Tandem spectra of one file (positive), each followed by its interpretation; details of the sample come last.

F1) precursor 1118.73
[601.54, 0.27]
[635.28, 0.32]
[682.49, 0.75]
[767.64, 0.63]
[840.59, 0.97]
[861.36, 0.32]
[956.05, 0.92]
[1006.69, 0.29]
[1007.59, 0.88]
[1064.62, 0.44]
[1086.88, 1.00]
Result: Tentative composition C60H96N9O11+. This ion alone may not settle the call. It comes off at 2235 s. CE 35.

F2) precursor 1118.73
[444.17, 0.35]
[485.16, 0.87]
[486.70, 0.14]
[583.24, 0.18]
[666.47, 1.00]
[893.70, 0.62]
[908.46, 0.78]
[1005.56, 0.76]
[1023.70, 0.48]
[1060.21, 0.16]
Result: Tentative composition C60H96N9O11+. This ion alone may not settle the call. It comes off at 2222 s. CE 35.

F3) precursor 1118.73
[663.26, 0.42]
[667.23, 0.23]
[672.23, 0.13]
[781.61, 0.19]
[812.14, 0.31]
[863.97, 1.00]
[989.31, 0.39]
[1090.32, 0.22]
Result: Tentative composition C60H96N9O11+. This ion alone may not settle the call. It comes off at 2233 s. CE 35.

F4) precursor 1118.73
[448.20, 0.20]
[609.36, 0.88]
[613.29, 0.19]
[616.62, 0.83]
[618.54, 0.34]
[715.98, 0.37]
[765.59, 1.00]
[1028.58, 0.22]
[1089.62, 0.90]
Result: Tentative composition C60H96N9O11+. This ion alone may not settle the call. It comes off at 2224 s. CE 35.

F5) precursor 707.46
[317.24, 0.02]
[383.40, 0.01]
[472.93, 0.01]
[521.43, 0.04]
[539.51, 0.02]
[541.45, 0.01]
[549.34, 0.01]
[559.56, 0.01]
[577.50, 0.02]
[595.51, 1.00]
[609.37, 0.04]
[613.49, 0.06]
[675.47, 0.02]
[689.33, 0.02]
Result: Tentative composition C38H69NaO8P+. This ion alone may not settle the call. It comes off at 2221 s. CE 35.

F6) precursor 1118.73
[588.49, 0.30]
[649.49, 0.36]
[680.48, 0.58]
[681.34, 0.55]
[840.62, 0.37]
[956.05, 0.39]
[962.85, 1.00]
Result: Tentative composition C60H96N9O11+. This ion alone may not settle the call. It comes off at 2226 s. CE 35.

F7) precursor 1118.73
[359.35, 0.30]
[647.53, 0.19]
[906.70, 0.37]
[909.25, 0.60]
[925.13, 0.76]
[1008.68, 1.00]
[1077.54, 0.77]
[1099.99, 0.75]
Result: Tentative composition C60H96N9O11+. This ion alone may not settle the call. It comes off at 2230 s. CE 35.

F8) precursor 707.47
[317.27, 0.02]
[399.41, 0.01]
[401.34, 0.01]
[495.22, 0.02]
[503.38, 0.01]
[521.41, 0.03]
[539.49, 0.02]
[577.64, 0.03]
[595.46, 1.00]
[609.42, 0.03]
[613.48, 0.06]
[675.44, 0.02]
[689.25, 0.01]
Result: Tentative composition C38H69NaO8P+. This ion alone may not settle the call. It comes off at 2234 s. CE 35.

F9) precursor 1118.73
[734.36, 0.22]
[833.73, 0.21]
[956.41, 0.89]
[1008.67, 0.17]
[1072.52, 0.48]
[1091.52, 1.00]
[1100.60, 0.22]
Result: Tentative composition C60H96N9O11+. This ion alone may not settle the call. It comes off at 2221 s. CE 35.

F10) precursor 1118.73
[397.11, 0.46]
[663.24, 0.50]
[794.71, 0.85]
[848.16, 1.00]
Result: Tentative composition C60H96N9O11+. This ion alone may not settle the call. It comes off at 2219 s. CE 35.

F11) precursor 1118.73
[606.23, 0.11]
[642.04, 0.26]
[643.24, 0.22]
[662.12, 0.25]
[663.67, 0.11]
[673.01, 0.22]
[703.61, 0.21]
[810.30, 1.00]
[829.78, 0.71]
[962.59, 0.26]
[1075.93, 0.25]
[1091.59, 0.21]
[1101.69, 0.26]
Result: Tentative composition C60H96N9O11+. This ion alone may not settle the call. It comes off at 2214 s. CE 35.

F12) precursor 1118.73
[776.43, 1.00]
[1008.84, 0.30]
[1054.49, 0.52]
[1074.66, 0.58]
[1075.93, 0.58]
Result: Tentative composition C60H96N9O11+. This ion alone may not settle the call. It comes off at 2215 s. CE 35.

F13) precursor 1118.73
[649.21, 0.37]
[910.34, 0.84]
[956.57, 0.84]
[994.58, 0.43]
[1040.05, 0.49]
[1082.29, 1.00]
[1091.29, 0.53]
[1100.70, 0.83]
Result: Tentative composition C60H96N9O11+. This ion alone may not settle the call. It comes off at 2228 s. CE 35.

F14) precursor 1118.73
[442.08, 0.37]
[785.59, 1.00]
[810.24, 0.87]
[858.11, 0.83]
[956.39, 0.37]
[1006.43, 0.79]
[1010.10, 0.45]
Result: Tentative composition C60H96N9O11+. This ion alone may not settle the call. It comes off at 2217 s. CE 35.

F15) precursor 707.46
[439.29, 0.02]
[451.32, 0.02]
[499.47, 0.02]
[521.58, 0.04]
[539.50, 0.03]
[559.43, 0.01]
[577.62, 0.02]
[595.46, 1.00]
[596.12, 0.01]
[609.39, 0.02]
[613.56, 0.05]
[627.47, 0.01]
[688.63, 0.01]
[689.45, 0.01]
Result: Tentative composition C38H69NaO8P+. This ion alone may not settle the call. It comes off at 2236 s. CE 35.

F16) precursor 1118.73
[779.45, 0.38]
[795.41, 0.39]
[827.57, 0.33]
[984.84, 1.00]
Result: Tentative composition C60H96N9O11+. This ion alone may not settle the call. It comes off at 2231 s. CE 35.

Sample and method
Organism listed for the study: Brassica oleracea var. capitata
MS platform: LTQ-FT (Thermo Fisher Scientific)
This injection: cultivar: Kinkei201gou; tissue: leaf; organism: Brassica oleracea var. capitata
Study: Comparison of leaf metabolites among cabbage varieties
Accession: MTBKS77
